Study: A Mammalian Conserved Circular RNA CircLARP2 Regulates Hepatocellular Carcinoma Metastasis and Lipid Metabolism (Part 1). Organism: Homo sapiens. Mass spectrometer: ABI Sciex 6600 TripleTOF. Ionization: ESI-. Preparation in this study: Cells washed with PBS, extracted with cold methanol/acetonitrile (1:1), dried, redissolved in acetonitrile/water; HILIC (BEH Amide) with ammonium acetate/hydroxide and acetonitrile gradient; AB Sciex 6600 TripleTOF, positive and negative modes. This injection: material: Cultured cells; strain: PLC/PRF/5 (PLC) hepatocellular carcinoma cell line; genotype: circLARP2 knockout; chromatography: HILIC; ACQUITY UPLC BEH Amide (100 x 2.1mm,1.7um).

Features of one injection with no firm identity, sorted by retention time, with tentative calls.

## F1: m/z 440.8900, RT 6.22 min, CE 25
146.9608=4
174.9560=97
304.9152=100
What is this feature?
Likely inorganic or metal-containing ion. A better scan would help confirm this.

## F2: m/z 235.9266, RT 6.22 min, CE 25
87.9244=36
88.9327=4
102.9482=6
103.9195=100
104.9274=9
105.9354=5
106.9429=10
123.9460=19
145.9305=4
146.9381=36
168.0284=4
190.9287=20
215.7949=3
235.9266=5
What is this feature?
Likely inorganic or metal-containing ion.

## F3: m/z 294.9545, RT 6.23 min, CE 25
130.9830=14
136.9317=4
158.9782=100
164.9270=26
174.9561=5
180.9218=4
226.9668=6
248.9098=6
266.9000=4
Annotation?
Likely inorganic or metal-containing ion.

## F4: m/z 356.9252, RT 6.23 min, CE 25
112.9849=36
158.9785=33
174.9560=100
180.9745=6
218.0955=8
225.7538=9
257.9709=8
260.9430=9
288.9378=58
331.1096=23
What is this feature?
Likely inorganic or metal-containing ion.

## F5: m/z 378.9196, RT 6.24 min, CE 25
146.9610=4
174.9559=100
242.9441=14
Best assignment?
Likely inorganic or metal-containing ion.

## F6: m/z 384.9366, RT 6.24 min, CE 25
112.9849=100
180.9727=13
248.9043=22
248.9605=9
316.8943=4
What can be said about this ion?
Likely inorganic or metal-containing ion.

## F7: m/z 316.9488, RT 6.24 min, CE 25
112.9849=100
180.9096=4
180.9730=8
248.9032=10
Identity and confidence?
Likely inorganic or metal-containing ion.

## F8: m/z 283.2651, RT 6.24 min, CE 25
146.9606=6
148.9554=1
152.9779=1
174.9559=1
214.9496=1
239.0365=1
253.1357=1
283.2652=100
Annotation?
Tentative composition C18H35O2-.

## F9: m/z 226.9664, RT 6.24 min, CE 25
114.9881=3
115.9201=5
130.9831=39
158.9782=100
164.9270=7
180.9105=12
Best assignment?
Likely inorganic or metal-containing ion.

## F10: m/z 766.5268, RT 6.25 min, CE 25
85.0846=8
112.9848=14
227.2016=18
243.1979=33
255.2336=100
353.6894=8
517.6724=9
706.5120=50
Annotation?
A weak lead: PC 30:0;O, C38H76NO9P, [M+HCOO]-.
Peaks: 227.2016 = C14H27O2-; 243.1979 = C14H27O3-; 255.2336 = C16H31O2-

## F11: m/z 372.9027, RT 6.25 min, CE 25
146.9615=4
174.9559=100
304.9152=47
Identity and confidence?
Likely inorganic or metal-containing ion.

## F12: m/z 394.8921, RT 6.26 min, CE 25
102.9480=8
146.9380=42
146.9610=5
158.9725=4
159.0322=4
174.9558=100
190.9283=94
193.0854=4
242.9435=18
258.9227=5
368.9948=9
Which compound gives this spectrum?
Likely inorganic or metal-containing ion.

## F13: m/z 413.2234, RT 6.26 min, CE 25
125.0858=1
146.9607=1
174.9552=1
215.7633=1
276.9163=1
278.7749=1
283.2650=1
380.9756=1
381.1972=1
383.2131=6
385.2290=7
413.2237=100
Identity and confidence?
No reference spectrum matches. No confident formula. Mass differences fit CO to 385.2290, CH2O to 383.2131, CH4O to 381.1972.

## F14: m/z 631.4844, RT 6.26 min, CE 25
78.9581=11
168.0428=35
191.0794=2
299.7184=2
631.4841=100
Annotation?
Ion C34H68N2O6P-, likely [M-H]- of C34H69N2O6P; structure open. Class: Sphingolipids.
Peaks: 168.0428 = C4H11NO4P-; 631.4841 = C34H68N2O6P- precursor

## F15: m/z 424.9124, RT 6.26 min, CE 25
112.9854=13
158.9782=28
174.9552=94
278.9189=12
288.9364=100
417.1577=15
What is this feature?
Likely inorganic or metal-containing ion.

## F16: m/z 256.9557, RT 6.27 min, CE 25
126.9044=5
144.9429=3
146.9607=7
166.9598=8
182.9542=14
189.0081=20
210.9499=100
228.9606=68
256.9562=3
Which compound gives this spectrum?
Likely inorganic or metal-containing ion.

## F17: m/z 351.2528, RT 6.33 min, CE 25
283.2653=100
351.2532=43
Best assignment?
Tentative composition C19H36NaO4-. Another ion of the same compound would help confirm this.
Peaks: 283.2653 = C18H35O2- loss of CHNaO2; 351.2532 = C19H36NaO4- precursor

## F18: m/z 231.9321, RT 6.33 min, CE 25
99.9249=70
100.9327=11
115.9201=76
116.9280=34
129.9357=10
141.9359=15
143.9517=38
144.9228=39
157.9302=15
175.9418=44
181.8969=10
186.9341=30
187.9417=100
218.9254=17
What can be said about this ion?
Likely inorganic or metal-containing ion.

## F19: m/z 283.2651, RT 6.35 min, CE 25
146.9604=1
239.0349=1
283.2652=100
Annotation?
Ion formula C18H35O2-; adduct and structure open. A better scan would help confirm this.

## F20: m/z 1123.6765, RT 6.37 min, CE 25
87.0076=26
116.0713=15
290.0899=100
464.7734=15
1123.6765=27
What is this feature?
[M-H]- of C55H100N2O21; a weak lead is GM3 d18:1/14:0, CCCCCCCCCCCCCC=CC(O)C(COC1OC(CO)C(OC2OC(CO)C(O)C(OC3(C(=O)O)CC(O)C(NC(C)=O)C(C(O)C(O)CO)O3)C2O)C(O)C1O)NC(=O)CCCCCCCCCCCCC or something close to it. A better scan would help confirm this.
Chance of each structure for C55H100N2O21 [M-H]-: GM3 d20:1/12:0, CCCCCCCCCCCCCCCC=CC(O)C(COC1OC(CO)C(OC2OC(CO)C(O)C(OC3(C(=O)O)CC(O)C(NC(C)=O)C(C(O)C(O)CO)O3)C2O)C(O)C1O)NC(=O)CCCCCCCCCCC 0.25; GM3 d18:1/14:0, CCCCCCCCCCCCCC=CC(O)C(COC1OC(CO)C(OC2OC(CO)C(O)C(OC3(C(=O)O)CC(O)C(NC(C)=O)C(C(O)C(O)CO)O3)C2O)C(O)C1O)NC(=O)CCCCCCCCCCCCC 0.16; GM3 d18:0/14:1, CCCCC=CCCCCCCCC(=O)NC(COC1OC(CO)C(OC2OC(CO)C(O)C(OC3(C(=O)O)CC(O)C(NC(C)=O)C(C(O)C(O)CO)O3)C2O)C(O)C1O)C(O)CCCCCCCCCCCCCCC 0.10; something else 0.49
Peaks: 116.0713 = C5H10NO2-; 290.0899 = C11H16NO8-; 1123.6765 = C55H99N2O21- precursor

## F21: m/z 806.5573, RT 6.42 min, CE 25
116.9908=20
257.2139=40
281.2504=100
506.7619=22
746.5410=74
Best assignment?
A weak lead: PC 33:1;O, C41H80NO9P, [M+HCOO]-. A better scan would help confirm this.
Peaks: 257.2139 = C15H29O3-; 281.2504 = C18H33O2-

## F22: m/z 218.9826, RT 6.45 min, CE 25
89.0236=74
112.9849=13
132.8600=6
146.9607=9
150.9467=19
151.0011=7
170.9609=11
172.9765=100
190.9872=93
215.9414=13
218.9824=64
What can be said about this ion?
Likely inorganic or metal-containing ion.

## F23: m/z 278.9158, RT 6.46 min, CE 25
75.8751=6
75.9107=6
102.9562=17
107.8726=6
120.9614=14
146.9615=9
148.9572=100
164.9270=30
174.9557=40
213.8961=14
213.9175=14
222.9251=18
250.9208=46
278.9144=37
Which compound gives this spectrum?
Likely inorganic or metal-containing ion.

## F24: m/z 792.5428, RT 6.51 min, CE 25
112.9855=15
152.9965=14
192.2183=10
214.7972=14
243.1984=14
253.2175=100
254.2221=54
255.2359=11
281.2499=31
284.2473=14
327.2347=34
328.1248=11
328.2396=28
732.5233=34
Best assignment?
A weak lead: PC 32:1;O, C40H78NO9P, [M+HCOO]-. The spectrum may be mixed.

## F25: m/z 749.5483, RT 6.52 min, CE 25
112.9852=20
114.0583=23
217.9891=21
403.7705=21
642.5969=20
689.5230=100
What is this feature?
Tentative composition C39H78N2O9P-. A better scan would help confirm this.

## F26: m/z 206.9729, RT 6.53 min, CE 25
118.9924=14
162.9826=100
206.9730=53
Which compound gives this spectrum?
Likely inorganic or metal-containing ion.

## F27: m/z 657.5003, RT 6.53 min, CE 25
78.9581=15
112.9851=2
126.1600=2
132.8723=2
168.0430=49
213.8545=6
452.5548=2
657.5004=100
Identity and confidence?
Probably SM 31:2;O2, C36H71N2O6P, as [M-H]-.
Peaks: 168.0430 = C4H11NO4P-; 657.5004 = C36H70N2O6P- precursor

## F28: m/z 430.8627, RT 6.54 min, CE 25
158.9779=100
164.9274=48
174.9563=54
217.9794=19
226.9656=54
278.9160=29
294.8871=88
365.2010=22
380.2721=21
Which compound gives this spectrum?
Likely inorganic or metal-containing ion.

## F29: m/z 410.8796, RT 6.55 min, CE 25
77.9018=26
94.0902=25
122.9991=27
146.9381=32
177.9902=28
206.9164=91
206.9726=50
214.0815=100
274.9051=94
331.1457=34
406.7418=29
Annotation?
Likely inorganic or metal-containing ion. A better scan would help confirm this.
